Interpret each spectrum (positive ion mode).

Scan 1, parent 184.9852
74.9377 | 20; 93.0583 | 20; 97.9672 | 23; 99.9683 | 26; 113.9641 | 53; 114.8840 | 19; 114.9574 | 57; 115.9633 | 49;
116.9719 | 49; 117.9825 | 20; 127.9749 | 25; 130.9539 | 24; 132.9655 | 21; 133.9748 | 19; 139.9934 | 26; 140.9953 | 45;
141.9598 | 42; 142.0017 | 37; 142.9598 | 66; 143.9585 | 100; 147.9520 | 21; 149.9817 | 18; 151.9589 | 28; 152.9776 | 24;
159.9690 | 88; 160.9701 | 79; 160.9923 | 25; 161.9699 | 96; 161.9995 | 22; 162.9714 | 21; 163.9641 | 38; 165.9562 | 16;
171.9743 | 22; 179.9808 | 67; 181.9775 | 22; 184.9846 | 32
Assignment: Likely inorganic or metal-containing ion. Confidence 0.65. Retention 46 s.

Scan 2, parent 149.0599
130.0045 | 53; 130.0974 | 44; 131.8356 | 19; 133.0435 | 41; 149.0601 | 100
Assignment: Likely formula C9H8O2 ([M+H]+, ion C9H9O2+). Retention 53 s.

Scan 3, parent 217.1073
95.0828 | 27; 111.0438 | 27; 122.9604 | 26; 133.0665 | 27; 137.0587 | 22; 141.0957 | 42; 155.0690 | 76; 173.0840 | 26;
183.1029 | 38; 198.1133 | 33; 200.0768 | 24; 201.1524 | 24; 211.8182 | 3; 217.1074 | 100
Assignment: Best ion formula, uncertain: C10H17O5+. This ion alone may not settle the call. Retention 55 s.

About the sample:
Organism: Homo sapiens
Mass spectrometer: maXis
Clinical group: psoriasis
Method: C18 reverse phase, ESI positive, maXis
Extract: ethanol-water (1:1)
Material: skin swab
Project: Metabolites of psoriasis vs healthy skin Pilot study
